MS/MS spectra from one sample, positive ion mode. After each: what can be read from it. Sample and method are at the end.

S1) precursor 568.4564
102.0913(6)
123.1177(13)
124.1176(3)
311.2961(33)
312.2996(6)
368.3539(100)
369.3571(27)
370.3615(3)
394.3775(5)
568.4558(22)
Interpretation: C33H62NO6+; most likely C33H61NO6 as [M+H]+. No structure assigned. Eluted at 7.4 min.
Chance of each structure for C33H61NO6 [M+H]+: CCCCCCCCCCCCCCCCCC(=O)OCCN1C(C)(C)CC(OC(=O)CCC(=O)O)CC1(C)C (in silico), p=0.21 | none of these, p=0.79

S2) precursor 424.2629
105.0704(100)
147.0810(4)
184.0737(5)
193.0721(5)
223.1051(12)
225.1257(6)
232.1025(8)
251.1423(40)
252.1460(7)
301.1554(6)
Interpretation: Ion formula C30H34NO+; adduct and structure open. This scan alone may not settle the call. Eluted at 7.5 min.
Chance of each structure for C30H30O [M+NH4]+: 2,4,5-tris(1-phenylethyl)phenol, CC(c1ccccc1)c1cc(C(C)c2ccccc2)c(C(C)c2ccccc2)cc1O, p=0.20 | 2,3,6-tris(1-phenylethyl)phenol, CC(c1ccccc1)c1ccc(C(C)c2ccccc2)c(C(C)c2ccccc2)c1O, p=0.12 | 2,4,6-tris(1-phenylethyl)phenol, CC(c1ccccc1)c1cc(C(C)c2ccccc2)c(O)c(C(C)c2ccccc2)c1, p=0.08 | 2,3,5-tris(1-phenylethyl)phenol, CC(c1ccccc1)c1cc(O)c(C(C)c2ccccc2)c(C(C)c2ccccc2)c1, p=0.05 | 3,4,5-tris(1-phenylethyl)phenol, CC(c1ccccc1)c1cc(O)cc(C(C)c2ccccc2)c1C(C)c1ccccc1, p=0.04 | none of these, p=0.51

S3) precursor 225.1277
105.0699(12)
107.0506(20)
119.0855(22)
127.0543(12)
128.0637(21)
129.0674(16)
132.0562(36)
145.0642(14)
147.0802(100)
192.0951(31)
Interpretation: Losses from the precursor: C6H6 to 147.0802. Fragments: 147.0802 C10H11O+, 119.0855 C9H11+. Tentative composition C16H17O+. Eluted at 7.5 min.
Chance of each structure for C16H16O [M+H]+: 2,6-dimethyl-4-[(E)-2-phenylethenyl]phenol, Cc1cc(C=Cc2ccccc2)cc(C)c1O, p=0.07 | 2,4-diphenyloxolane, c1ccc(C2COC(c3ccccc3)C2)cc1, p=0.05 | none of these, p=0.88

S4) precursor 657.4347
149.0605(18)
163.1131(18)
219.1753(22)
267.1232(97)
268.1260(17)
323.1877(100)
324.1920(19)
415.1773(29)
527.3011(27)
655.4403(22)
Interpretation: Main product ions: 527.3011 C31H43O7+, 415.1773 C23H27O7+, 323.1877 C18H27O5+, 267.1232 C14H19O5+, 219.1753 C15H23O+, 149.0605 C9H9O2+. [M+H]+ of C39H60O8; best candidate, uncertain: CC(C)(C)c1cc(CCC(=O)OCC(CO)(CO)COC(=O)CCc2cc(C(C)(C)C)c(O)c(C(C)(C)C)c2)cc(C(C)(C)C)c1O. Likely class: Benzene and substituted derivatives. Eluted at 7.5 min.
Chance of each structure for C39H60O8 [M+H]+: CC(C)(C)c1cc(CCC(=O)OCC(CO)(CO)COC(=O)CCc2cc(C(C)(C)C)c(O)c(C(C)(C)C)c2)cc(C(C)(C)C)c1O, p=0.61 | CC(C)(C)c1cc(CCC(=O)OCC(C)(COC(=O)CCc2cc(C(C)(C)C)c(O)c(C(C)(C)C)c2)C(O)O)cc(C(C)(C)C)c1O, p=0.07 | none of these, p=0.32

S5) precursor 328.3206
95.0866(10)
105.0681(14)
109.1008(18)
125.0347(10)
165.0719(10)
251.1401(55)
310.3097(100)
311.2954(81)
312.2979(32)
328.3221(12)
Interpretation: Losses from the precursor: NH3 to 311.2954, H2O to 310.3097. Ion formula C20H42NO2+; adduct and structure open. This scan alone may not settle the call. Eluted at 7.5 min.

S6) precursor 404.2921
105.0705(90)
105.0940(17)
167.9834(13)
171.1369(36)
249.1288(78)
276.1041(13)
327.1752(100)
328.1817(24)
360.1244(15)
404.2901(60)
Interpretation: Tentative composition C26H39NNaO+. Another ion of the same compound would help confirm this. Much of the strong signal is not assigned to this ion. Eluted at 7.6 min.

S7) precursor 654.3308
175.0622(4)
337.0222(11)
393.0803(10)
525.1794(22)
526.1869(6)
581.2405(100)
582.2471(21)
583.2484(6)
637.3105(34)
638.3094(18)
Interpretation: Tentative composition C33H54NO8P2+. The call may need more than this one scan. Eluted at 7.6 min.
Chance of each structure for C33H50O8P2 [M+NH4]+: CC(C)(C)c1ccc(OP2(=O)OCC3(CO2)COP(=O)(Oc2ccc(C(C)(C)C)cc2C(C)(C)C)OC3)c(C(C)(C)C)c1, p=0.34 | none of these, p=0.66

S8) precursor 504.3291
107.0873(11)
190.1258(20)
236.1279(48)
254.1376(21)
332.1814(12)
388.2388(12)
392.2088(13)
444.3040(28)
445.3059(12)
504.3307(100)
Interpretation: C27H47NNaO6+; most likely C27H47NO6 as [M+Na]+. No structure assigned. This scan alone may not settle the call. Eluted at 7.7 min.

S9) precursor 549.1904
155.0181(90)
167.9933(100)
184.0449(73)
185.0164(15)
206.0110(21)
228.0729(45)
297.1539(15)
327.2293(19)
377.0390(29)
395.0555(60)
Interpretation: C27H37N2O4S3+; most likely C27H36N2O4S3 as [M+H]+. No structure assigned. This scan alone may not settle the call. Eluted at 7.7 min.

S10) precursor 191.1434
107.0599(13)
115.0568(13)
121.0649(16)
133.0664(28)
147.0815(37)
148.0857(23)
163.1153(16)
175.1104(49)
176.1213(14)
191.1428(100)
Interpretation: Peaks explained: 175.1104 C12H15O+, 147.0815 C10H11O+, 121.0649 C8H9O+. C13H19O+; most likely C13H18O as [M+H]+. No structure assigned. Eluted at 7.7 min.

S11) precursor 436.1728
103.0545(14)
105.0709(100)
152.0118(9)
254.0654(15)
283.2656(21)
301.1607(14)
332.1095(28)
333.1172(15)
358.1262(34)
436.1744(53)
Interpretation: Losses from the precursor: C6H6 to 358.1262. Fragments with one fitting formula: 105.0709 C8H9+, 103.0545 C8H7+. Eluted at 7.8 min.

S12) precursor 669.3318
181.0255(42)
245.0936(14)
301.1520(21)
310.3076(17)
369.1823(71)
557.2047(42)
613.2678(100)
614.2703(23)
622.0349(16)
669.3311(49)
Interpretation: Losses from the precursor: C4H8 to 613.2678. Tentative formulas, best first: C41H46N2NaO5+, score 0.11. Eluted at 7.8 min.

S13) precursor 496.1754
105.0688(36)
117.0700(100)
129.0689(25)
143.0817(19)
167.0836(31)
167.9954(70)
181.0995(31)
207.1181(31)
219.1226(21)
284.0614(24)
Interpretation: Fragments with one fitting formula: 117.0700 C9H9+. Eluted at 7.8 min.

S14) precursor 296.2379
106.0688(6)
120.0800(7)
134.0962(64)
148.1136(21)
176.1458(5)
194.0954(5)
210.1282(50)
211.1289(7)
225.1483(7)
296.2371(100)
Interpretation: C21H30N+; most likely C21H29N as [M+H]+. No structure assigned. This scan alone may not settle the call. Eluted at 8.0 min.

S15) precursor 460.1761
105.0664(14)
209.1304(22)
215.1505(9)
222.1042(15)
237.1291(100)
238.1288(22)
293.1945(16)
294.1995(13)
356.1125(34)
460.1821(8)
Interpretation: Tentative formulas, best first: C22H31NNaO6S+, score 0.09. Eluted at 8.0 min.

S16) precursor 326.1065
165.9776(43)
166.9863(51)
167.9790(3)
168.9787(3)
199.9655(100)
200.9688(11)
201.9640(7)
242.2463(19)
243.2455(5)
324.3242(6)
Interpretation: Assigned ions: 199.9655 C7H6NS3+, 165.9776 C7H4NS2+. Tentative composition C16H24NS3+. Eluted at 8.1 min.

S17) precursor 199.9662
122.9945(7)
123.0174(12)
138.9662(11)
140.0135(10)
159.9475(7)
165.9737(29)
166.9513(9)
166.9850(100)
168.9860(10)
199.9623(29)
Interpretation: C7H6NS3+; most likely C7H5NS3 as [M+H]+. No structure assigned. This scan alone may not settle the call. Eluted at 8.1 min.

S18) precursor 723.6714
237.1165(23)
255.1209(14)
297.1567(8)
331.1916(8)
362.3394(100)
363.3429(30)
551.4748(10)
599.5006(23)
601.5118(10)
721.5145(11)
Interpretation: Possibly a dimer of the ion at 362.3394. Eluted at 8.1 min.

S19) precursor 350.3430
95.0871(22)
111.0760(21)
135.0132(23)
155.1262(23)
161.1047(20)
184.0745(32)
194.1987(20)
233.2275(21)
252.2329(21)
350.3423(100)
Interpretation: Unknown. Eluted at 8.2 min.

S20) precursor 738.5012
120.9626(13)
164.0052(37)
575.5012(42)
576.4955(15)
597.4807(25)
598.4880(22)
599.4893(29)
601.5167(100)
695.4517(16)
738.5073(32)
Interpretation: Losses from the precursor: C2H8NO4P to 597.4807. Assigned ions: 601.5167 C37H70NaO4+, 598.4880 C33H70NNaO4P+. Tentatively the lipid PE 34:2 (C39H74NO8P, [M+Na]+). Eluted at 8.2 min.

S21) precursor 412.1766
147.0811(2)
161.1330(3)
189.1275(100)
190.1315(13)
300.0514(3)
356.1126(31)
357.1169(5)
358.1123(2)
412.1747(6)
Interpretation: Likely metal adduct ion. Eluted at 8.2 min.

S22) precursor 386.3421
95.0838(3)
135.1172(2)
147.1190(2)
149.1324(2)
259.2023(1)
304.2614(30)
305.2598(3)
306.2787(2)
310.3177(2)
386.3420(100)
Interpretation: Fragment formulas: 306.2787 C20H36NO+, 304.2614 C20H34NO+, 149.1324 C11H17+, 135.1172 C10H15+. Tentative composition C26H44NO+. Eluted at 8.2 min.
Chance of each structure for C26H43NO [M+H]+: C=C1CCC2C(CC)(CCC3C(C)(C(=O)NC4CCCCC4)CCCC23C)C1, p=0.14 | CC1CCC2C(CCC3C2CCC2(C)C(C(=O)NC4CCCCC4)CCC32)C1, p=0.12 | C=CC1(C)CCC2C(CCC3C(C)(C(=O)NC4CCCCC4)CCCC23C)C1, p=0.07 | none of these, p=0.67

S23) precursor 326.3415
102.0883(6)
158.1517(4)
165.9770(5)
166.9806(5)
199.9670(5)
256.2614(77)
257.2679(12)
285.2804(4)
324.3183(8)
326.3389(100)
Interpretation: Tentatively amylamine-C16:0, CCCCCCCCCCCCCCCC(=O)NCCCCC or a related isomer (C21H43NO, [M+H]+). Eluted at 8.3 min.
Chance of each structure for C21H43NO [M+H]+: amylamine-C16:0, CCCCCCCCCCCCCCCC(=O)NCCCCC, p=0.20 | none of these, p=0.80

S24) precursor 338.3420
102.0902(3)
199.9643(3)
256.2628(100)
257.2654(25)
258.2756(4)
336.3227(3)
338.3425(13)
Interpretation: Tentatively N-cyclohexylhexadecanamide, CCCCCCCCCCCCCCCC(=O)NC1CCCCC1 or a related isomer (C22H43NO, [M+H]+). This scan alone may not settle the call. Eluted at 8.3 min.
Chance of each structure for C22H43NO [M+H]+: N-cyclohexylhexadecanamide, CCCCCCCCCCCCCCCC(=O)NC1CCCCC1, p=0.67 | none of these, p=0.33

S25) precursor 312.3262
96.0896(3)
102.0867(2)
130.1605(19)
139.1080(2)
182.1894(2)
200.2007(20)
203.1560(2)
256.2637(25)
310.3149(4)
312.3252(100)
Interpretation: Losses from the precursor: C4H8 to 256.2637. Peaks explained: 256.2637 C16H34NO+, 200.2007 C12H26NO+, 182.1894 C12H24N+. C20H42NO+; most likely C20H41NO as [M+H]+. No structure assigned. Eluted at 8.3 min.
Chance of each structure for C20H41NO [M+H]+: N,N-dibutyldodecanamide, CCCCCCCCCCCC(=O)N(CCCC)CCCC, p=0.14 | none of these, p=0.86

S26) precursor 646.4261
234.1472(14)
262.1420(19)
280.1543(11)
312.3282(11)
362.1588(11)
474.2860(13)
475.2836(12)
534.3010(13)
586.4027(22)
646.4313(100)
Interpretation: Losses from the precursor: C2H4O2 to 586.4027. Tentative composition C35H61NNaO8+. This scan alone may not settle the call. Eluted at 8.3 min.

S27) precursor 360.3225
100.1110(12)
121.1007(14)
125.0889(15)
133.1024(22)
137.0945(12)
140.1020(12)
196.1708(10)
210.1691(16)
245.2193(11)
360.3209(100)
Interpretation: Tentative composition C22H43NNaO+. Another ion of the same compound would help confirm this. Eluted at 8.3 min.

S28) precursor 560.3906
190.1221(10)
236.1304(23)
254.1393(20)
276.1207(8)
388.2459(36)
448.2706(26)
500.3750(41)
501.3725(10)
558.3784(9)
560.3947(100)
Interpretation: Fragments: 500.3750 C31H50NO4+, 388.2459 C21H35NNaO4+, 254.1393 C13H20NO4+, 190.1221 C12H16NO+. C31H55NNaO6+; most likely C31H55NO6 as [M+Na]+. No structure assigned. Eluted at 8.4 min.

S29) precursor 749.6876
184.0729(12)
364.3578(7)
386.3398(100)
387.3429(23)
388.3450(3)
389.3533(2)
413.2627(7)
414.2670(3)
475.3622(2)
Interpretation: Tentative composition C48H90N2NaO2+. Eluted at 8.4 min.

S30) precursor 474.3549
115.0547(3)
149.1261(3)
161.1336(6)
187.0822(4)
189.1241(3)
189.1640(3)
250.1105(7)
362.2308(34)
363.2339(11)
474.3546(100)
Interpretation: Tentative composition C27H49NNaO4+. Another ion of the same compound would help confirm this. Eluted at 8.4 min.

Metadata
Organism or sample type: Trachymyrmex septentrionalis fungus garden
Acquired on: maXis
Sample: extract: dichloromethane-methanol 2:1; method: reverse phase C18, ESI positive, maXis Q-TOF; latitude and longitude as deposited: 34.58 N, 78.45 W; material: fungus garden
Title: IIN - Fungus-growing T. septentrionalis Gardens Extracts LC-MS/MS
Keywords: Trachymyrmex septentrionalis, Fungus-growing ants
